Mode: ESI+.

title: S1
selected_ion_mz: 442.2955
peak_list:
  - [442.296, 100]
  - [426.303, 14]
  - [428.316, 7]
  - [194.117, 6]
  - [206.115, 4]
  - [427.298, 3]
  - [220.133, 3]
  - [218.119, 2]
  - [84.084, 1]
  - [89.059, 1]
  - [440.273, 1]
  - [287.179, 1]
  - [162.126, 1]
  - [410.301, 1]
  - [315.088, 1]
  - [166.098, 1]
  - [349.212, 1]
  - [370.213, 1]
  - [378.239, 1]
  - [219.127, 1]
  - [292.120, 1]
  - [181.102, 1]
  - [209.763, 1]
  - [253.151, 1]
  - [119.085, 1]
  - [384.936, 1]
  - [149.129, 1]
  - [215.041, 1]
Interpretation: Tentative composition C27H40NO4+. This scan alone may not settle the call. It comes off at 3.8 min.

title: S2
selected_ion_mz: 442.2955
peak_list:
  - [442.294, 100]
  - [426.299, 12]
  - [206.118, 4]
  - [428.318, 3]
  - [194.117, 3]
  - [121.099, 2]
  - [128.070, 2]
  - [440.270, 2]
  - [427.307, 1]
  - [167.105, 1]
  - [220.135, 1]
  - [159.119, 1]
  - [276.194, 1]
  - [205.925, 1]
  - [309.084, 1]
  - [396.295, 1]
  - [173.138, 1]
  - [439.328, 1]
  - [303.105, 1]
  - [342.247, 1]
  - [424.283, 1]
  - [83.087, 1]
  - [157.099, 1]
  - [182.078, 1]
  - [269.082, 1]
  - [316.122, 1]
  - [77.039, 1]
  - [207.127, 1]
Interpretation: Tentative composition C27H40NO4+. It comes off at 3.8 min.

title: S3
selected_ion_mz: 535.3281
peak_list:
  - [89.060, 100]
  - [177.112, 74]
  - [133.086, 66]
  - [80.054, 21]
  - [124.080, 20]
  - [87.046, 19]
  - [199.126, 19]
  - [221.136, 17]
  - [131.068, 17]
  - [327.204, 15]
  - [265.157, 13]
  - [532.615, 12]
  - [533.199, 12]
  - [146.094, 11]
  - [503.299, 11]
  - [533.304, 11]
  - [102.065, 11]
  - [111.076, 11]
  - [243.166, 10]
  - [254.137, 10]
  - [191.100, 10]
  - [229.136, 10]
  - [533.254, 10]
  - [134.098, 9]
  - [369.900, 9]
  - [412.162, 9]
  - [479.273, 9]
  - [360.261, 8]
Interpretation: Tentative composition C30H47O8+. This scan alone may not settle the call. Confidence 0.74. It comes off at 3.9 min.
Peaks: 265.157 C19H21O+ | 503.299 C29H43O7+ (CH4O lost)

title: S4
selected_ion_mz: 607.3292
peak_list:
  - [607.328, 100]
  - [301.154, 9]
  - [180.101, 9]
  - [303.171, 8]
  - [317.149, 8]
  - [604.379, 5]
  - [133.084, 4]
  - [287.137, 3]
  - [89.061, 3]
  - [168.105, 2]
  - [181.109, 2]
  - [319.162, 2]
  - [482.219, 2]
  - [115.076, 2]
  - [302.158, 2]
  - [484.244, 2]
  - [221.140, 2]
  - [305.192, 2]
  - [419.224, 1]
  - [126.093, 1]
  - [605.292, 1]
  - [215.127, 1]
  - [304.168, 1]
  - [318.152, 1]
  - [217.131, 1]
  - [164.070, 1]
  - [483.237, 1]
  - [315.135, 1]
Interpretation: Tentative composition C29H51O13+. This scan alone may not settle the call. It comes off at 3.9 min.

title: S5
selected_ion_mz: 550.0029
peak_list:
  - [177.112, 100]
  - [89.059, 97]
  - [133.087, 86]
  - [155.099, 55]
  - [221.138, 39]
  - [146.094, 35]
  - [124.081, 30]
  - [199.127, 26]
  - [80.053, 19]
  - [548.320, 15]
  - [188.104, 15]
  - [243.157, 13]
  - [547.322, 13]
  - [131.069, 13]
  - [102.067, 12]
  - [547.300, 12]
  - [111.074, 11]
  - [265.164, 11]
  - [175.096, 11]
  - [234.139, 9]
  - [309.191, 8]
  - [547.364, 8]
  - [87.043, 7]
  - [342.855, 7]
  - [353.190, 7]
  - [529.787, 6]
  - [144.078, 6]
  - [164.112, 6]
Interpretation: Low-mass fragments fit 89.059 C4H9O2+, 87.043 C4H7O2+. It comes off at 3.9 min.

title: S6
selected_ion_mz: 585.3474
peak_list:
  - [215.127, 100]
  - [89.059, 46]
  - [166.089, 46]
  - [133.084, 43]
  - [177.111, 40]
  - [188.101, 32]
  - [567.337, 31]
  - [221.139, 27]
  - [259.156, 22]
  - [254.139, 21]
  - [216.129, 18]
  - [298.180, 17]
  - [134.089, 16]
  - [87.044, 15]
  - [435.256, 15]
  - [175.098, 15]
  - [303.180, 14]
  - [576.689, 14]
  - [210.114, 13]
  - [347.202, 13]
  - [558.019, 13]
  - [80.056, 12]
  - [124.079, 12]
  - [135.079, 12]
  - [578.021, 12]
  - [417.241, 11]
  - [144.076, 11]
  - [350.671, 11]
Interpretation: Tentative composition C27H53O13+. This scan alone may not settle the call. It comes off at 3.9 min.

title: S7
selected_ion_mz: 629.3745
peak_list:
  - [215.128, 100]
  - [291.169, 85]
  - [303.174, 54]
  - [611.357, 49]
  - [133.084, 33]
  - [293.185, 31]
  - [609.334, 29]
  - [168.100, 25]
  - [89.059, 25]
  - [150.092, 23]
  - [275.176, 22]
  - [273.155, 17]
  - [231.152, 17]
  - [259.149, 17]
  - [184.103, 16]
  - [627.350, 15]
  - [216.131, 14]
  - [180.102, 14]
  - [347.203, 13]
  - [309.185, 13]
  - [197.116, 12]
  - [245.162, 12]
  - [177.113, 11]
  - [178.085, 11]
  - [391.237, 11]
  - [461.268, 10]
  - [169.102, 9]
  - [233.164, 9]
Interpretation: Tentative composition C29H57O14+. This scan alone may not settle the call. Much of the strong signal is not assigned to this ion. It comes off at 3.9 min.

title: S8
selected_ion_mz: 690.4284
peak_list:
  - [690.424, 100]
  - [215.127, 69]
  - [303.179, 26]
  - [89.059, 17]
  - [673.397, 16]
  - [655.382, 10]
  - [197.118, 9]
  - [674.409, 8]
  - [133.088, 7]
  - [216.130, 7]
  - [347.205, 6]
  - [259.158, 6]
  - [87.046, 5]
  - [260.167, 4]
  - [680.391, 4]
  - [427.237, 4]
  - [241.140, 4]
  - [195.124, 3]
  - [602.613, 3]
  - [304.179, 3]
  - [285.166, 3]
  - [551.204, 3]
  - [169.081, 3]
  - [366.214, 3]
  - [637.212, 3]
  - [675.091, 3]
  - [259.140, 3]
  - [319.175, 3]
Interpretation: Likely formula C31H60O15 ([M+NH4]+, ion C31H64NO15+). Confidence 0.90. It comes off at 3.9 min.
Chance of each structure for C31H60O15 [M+NH4]+: O=C(O)CCCCCCCC(=O)OCCOCCOCCOCCOCCOCCOCCOCCOCCOCCOCCO (in silico) (0.19) | none of these (0.81)
Peaks: 89.059 C4H9O2+ | 197.118 C14H15N+• | 215.127 C11H19O4+ | 303.179 C15H27O6+ | 319.175 C15H27O7+ | 347.205 C17H31O7+ | 673.397 C31H61O15+ (NH3 lost) | 690.424 precursor

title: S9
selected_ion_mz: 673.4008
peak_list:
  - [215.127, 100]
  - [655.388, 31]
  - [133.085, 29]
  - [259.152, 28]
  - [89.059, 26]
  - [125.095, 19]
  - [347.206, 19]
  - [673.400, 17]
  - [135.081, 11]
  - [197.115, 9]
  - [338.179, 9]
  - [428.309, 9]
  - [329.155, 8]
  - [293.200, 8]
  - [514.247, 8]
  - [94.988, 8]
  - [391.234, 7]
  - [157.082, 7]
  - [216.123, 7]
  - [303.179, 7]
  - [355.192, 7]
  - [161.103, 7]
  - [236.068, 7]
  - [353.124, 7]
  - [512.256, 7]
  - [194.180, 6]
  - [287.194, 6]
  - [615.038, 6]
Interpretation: Tentative composition C31H61O15+. This scan alone may not settle the call. Confidence 0.70. It comes off at 3.9 min.
Peaks: 89.059 C4H9O2+ | 125.095 C8H13O+ | 133.085 C6H13O3+ | 135.081 C9H11O+ | 215.127 C11H19O4+ | 259.152 C13H23O5+ | 303.179 C15H27O6+ | 347.206 C17H31O7+ | 655.388 C31H59O14+ (H2O lost) | 673.400 precursor

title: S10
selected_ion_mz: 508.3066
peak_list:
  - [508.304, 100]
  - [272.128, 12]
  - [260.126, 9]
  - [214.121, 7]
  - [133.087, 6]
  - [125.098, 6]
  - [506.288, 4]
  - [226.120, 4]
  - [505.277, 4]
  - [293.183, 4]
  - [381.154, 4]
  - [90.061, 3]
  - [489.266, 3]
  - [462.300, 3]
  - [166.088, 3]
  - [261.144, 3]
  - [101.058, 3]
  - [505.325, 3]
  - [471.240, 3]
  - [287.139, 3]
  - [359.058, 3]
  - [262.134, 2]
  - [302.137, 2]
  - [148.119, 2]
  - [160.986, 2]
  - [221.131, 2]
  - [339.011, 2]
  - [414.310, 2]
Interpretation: Mass differences fit CH2O2 to 462.300. It comes off at 4.0 min.

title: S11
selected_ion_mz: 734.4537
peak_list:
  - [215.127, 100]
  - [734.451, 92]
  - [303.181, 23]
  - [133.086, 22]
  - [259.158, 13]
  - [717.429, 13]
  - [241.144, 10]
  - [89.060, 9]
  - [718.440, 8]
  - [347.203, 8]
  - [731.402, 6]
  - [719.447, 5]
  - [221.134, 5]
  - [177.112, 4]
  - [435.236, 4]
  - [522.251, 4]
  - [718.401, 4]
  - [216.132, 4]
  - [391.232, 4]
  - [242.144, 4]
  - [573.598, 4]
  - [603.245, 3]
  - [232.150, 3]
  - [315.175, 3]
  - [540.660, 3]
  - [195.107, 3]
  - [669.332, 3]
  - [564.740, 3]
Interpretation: Tentative composition C33H68NO16+. Confidence 0.90. It comes off at 4.0 min.
Peaks: 89.060 C4H9O2+ | 133.086 C6H13O3+ | 177.112 C8H17O4+ | 215.127 C11H19O4+ | 303.181 C18H25NO3+• | 347.203 C17H31O7+ | 734.451 precursor

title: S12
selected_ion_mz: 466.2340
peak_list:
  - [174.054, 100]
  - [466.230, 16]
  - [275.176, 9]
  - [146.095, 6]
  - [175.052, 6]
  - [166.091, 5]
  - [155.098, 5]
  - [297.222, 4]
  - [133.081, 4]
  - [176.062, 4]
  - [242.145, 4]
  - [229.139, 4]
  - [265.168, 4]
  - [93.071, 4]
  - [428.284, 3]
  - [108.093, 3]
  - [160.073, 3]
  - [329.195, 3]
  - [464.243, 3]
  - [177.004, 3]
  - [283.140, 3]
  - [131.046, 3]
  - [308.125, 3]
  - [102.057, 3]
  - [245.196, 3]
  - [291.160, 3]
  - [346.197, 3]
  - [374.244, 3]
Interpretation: Likely formula C26H31N3O5 ([M+H]+, ion C26H32N3O5+). Confidence 0.84. It comes off at 4.0 min.
Peaks: 174.054 C10H8NO2+ | 275.176 C16H23N2O2+ (C10H9NO3 lost) | 466.230 precursor

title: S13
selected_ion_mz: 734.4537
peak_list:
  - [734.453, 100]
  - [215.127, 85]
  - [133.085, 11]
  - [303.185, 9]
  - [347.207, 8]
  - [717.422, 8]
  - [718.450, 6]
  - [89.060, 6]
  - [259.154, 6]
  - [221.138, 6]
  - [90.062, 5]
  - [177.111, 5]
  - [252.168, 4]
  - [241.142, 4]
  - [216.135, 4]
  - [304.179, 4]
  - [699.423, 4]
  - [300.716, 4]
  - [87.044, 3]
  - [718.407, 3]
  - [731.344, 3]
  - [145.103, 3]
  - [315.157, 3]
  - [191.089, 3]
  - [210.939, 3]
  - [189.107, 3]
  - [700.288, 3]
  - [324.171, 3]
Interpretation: Likely formula C33H64O16 ([M+NH4]+, ion C33H68NO16+). Confidence 0.88. It comes off at 4.0 min.
Chance of each structure for C33H64O16 [M+NH4]+: O=C(O)CCCCCCCC(=O)OCCOCCOCCOCCOCCOCCOCCOCCOCCOCCOCCOCCO (in silico) (0.19) | none of these (0.81)
Peaks: 87.044 C4H7O2+ | 89.060 C4H9O2+ | 133.085 C6H13O3+ | 177.111 C8H17O4+ | 215.127 C11H19O4+ | 221.138 C10H21O5+ | 241.142 C13H21O4+ | 259.154 C13H23O5+ | 717.422 C33H65O16+ (NH3 lost) | 734.453 precursor

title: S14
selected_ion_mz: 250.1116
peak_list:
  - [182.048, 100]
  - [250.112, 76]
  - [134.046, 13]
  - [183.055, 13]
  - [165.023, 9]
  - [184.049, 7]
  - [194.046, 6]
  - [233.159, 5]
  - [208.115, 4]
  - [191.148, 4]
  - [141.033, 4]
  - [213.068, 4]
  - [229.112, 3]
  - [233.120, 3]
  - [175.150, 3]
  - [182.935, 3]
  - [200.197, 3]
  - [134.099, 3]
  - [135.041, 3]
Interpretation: Mass differences fit C5H8 to 182.048. Ranked ion formulas (unconfirmed): C10H20NO4S+ 0.16. It comes off at 4.0 min.

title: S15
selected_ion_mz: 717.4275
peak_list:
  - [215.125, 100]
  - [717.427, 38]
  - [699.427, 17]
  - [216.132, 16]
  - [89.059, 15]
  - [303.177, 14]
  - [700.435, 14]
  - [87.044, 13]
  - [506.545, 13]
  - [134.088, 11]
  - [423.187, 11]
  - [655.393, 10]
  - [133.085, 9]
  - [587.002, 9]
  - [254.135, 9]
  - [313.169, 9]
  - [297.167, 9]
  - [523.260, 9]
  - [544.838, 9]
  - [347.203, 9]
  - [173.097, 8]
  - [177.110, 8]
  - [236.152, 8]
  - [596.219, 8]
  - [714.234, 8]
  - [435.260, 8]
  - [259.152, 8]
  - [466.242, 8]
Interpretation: Tentative composition C33H65O16+. This scan alone may not settle the call. Much of the strong signal is not assigned to this ion. It comes off at 4.0 min.

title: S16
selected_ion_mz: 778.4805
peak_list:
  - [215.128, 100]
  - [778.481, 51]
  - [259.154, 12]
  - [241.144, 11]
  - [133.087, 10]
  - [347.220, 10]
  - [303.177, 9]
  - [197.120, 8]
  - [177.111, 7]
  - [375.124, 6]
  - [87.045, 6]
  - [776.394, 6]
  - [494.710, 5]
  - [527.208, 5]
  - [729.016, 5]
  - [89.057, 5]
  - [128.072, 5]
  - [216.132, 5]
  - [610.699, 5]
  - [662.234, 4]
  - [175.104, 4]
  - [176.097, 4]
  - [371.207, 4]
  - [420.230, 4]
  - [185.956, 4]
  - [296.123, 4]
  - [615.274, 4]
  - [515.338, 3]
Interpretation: Likely formula C35H68O17 ([M+NH4]+, ion C35H72NO17+). This scan alone may not settle the call. Confidence 0.90. It comes off at 4.0 min.
Chance of each structure for C35H68O17 [M+NH4]+: O=C(O)CCCCCCCC(=O)OCCOCCOCCOCCOCCOCCOCCOCCOCCOCCOCCOCCOCCO (in silico) (0.18) | none of these (0.82)
Peaks: 177.111 C8H17O4+ | 215.128 C11H19O4+ | 241.144 C13H21O4+ | 259.154 C13H23O5+ | 347.220 C21H31O4+ | 778.481 precursor

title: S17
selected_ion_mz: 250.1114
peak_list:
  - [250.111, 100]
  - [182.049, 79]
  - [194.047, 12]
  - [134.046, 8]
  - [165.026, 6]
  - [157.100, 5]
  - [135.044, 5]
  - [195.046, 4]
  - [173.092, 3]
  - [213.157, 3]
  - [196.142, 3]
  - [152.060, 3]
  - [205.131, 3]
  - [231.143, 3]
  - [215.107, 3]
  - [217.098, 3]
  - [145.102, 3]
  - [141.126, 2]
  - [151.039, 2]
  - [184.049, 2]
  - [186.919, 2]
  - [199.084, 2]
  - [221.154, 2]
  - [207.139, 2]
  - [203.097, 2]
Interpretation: Mass differences fit C4H8 to 194.047, C5H8 to 182.049. It comes off at 4.0 min.

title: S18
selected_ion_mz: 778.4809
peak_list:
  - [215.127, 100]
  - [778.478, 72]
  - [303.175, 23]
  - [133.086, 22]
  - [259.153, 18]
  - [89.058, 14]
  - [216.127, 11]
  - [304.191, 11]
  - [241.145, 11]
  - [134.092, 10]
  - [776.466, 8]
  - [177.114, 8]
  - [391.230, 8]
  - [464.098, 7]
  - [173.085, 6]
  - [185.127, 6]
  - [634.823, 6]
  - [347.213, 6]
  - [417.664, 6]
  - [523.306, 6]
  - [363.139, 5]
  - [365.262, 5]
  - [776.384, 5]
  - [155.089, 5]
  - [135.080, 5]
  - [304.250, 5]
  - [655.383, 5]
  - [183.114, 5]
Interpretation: Likely formula C35H68O17 ([M+NH4]+, ion C35H72NO17+). This scan alone may not settle the call. Confidence 0.86. It comes off at 4.0 min.
Chance of each structure for C35H68O17 [M+NH4]+: O=C(O)CCCCCCCC(=O)OCCOCCOCCOCCOCCOCCOCCOCCOCCOCCOCCOCCOCCO (in silico) (0.16) | none of these (0.84)
Peaks: 89.058 C4H9O2+ | 133.086 C6H13O3+ | 135.080 C9H11O+ | 215.127 C11H19O4+ | 241.145 C16H19NO+• | 259.153 C13H23O5+ | 303.175 C22H23O+ | 304.191 C18H26NO3+ | 391.230 C19H35O8+ | 778.478 precursor

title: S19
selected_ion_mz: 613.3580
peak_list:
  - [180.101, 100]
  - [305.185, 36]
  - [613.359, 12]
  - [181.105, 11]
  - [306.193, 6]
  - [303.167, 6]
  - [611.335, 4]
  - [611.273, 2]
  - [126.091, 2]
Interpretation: Tentative composition C33H49N4O7+. Class: Tetrapyrroles and derivatives. Confidence 0.70. It comes off at 4.0 min.
Peaks: 180.101 C10H14NO2+ | 303.167 C17H23N2O3+ | 305.185 C17H25N2O3+ | 613.359 precursor

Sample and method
Sample origin: Homo sapiens
Instrument: maXis impact HD
Study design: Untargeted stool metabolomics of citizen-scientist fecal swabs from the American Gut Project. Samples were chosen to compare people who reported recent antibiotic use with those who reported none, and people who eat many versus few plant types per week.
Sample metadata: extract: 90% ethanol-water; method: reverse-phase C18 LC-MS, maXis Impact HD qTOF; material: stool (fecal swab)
Dataset: American Gut Phase 1 - Metabolomics
Keywords: human, stool, fecal, metabolome
Accession: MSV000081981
